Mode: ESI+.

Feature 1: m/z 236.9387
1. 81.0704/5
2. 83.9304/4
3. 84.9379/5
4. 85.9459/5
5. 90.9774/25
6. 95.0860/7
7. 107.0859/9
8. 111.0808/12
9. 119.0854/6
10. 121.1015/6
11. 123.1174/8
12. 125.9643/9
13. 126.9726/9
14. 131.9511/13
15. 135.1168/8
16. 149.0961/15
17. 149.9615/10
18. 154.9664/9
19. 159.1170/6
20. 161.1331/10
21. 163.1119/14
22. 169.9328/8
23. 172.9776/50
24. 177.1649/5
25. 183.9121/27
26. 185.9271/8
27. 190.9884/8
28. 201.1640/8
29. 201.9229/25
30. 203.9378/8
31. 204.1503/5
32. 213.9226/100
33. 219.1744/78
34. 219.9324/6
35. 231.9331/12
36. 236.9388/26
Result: Reads as inorganic or metal-containing ion. tR 5.1 min.

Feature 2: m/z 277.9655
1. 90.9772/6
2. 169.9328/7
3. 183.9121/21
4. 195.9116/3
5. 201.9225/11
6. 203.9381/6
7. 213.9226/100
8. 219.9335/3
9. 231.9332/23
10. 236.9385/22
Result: Reads as inorganic or metal-containing ion. tR 5.0 min.

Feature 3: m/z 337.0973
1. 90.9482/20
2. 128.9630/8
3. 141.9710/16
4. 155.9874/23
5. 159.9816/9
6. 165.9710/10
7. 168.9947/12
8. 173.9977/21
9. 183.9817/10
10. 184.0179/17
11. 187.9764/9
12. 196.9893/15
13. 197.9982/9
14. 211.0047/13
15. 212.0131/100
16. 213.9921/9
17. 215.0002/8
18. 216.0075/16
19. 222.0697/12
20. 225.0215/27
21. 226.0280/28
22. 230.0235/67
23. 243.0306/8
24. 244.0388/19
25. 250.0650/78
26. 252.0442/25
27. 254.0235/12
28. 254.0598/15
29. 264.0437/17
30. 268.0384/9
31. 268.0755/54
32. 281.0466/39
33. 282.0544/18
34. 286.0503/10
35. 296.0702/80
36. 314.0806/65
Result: Reads as iron adduct ion (FeC15H23NO4+). tR 5.4 min.

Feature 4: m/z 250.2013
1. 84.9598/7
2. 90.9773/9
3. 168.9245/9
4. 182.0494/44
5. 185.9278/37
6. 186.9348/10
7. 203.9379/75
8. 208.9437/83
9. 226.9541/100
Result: Reads as inorganic or metal-containing ion. tR 5.2 min.

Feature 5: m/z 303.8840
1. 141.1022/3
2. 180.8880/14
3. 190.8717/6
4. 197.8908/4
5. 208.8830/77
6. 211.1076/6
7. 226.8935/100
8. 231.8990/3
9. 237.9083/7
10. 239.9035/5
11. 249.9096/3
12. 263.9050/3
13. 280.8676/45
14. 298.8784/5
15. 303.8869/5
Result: Reads as inorganic or metal-containing ion. tR 4.6 min.

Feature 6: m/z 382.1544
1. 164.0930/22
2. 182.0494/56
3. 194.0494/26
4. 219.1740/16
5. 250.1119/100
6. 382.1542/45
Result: Fragment formulas: 194.0494 C7H8N5S+, 182.0494 C6H8N5S+. Likely CSc1nc(NCC=C(C)C)c2ncn(C3OC(CO)C(O)C3O)c2n1 (C16H23N5O4S, [M+H]+). tR 5.2 min.
Candidates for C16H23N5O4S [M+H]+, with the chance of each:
0.75 CSc1nc(NCC=C(C)C)c2ncn(C3OC(CO)C(O)C3O)c2n1
0.25 not listed

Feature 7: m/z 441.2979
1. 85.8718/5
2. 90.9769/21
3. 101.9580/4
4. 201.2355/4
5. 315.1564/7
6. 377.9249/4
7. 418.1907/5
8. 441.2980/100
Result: Tentative composition C26H42NaO4+. A better scan would help confirm this. tR 4.8 min.

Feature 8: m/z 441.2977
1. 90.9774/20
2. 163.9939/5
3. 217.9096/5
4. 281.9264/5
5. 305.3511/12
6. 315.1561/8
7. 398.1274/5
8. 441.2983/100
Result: Tentative composition C26H42NaO4+. A better scan would help confirm this. tR 5.3 min.

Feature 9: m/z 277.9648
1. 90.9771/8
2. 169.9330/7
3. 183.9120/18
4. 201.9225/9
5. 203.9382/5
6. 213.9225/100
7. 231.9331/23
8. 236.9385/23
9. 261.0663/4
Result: Reads as inorganic or metal-containing ion. tR 5.4 min.

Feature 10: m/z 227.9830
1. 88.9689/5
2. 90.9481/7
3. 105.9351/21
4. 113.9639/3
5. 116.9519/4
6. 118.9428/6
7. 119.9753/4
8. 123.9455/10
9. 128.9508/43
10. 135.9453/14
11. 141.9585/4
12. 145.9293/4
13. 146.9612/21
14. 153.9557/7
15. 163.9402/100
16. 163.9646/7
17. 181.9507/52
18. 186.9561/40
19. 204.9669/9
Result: Reads as inorganic or metal-containing ion. tR 5.5 min.

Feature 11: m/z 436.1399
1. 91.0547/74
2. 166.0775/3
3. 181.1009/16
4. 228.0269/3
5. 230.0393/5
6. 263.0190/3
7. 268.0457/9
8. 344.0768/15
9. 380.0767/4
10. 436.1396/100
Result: Ranked ion formulas (unconfirmed): C24H22NO7+, score 0.79; C19H27NNaO7S+, score 0.14. Assuming C24H22NO7+: main product ions: 344.0768 C17H14NO7+, 268.0457 C11H10NO7+, 181.1009 C14H13+, 91.0547 C7H7+. tR 5.4 min.

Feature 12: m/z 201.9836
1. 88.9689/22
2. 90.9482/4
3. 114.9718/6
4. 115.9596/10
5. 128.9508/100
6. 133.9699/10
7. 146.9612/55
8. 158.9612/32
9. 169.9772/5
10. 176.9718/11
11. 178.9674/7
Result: Reads as inorganic or metal-containing ion. tR 5.3 min.

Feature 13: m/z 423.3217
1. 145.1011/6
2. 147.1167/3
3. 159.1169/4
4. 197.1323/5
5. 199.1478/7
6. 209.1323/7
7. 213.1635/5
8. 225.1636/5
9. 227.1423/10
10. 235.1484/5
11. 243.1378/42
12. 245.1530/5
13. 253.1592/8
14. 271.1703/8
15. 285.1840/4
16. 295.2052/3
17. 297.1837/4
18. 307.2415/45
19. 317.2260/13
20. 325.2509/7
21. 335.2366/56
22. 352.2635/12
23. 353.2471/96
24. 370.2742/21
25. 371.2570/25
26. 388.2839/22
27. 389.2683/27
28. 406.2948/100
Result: Fragments: 406.2948 C24H40NO4+, 388.2839 C24H38NO3+, 370.2742 C24H36NO2+, 307.2415 C23H31+. Tentatively CC(CCC(N)=O)C1CCC2C3C(O)CC4CC(O)CCC4(C)C3CC(=O)C12C (C24H39NO4, [M+NH4]+). Much of the strong signal is not assigned to this ion. tR 5.1 min.

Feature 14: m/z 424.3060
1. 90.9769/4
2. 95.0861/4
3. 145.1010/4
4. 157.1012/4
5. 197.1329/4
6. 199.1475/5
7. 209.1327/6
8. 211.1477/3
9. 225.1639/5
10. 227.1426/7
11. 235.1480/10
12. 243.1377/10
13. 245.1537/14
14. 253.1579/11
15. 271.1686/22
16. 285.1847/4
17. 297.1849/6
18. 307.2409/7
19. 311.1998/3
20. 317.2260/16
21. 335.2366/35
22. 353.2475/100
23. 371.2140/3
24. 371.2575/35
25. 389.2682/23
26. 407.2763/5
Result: Peaks explained: 371.2575 C24H35O3+, 353.2475 C24H33O2+. Tentatively 7-Ketodeoxycholic acid, CC(CCC(=O)O)C1CCC2C3C(=O)CC4CC(O)CCC4(C)C3CC(O)C12C (C24H38O5, [M+NH4]+). tR 5.6 min.
Candidates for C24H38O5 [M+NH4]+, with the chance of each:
0.65 7-Ketodeoxycholic acid, CC(CCC(=O)O)C1CCC2C3C(=O)CC4CC(O)CCC4(C)C3CC(O)C12C
0.35 not listed

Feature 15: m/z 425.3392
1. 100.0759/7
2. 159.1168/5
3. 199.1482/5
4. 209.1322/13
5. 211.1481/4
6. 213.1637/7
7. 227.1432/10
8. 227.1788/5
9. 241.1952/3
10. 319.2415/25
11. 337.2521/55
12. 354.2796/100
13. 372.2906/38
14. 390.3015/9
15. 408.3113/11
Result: Fragment formulas: 372.2906 C24H38NO2+, 354.2796 C24H36NO+. Tentatively CC(CCC(N)=O)C1CCC2C3C(O)CC4CC(O)CCC4(C)C3CC(O)C12C (C24H41NO4, [M+NH4]+). tR 5.4 min.
Candidates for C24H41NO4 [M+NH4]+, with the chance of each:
0.57 CC(CCC(N)=O)C1CCC2C3C(O)CC4CC(O)CCC4(C)C3CC(O)C12C
0.43 not listed

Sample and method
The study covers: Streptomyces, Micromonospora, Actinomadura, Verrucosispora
MS platform: Q Exactive
Run details: time: 7 days; material: bacterial culture crude extract; strain: PTE-067; medium: medium A1; extract: ethyl acetate; method: Q Exactive, C18, positive mode
Title: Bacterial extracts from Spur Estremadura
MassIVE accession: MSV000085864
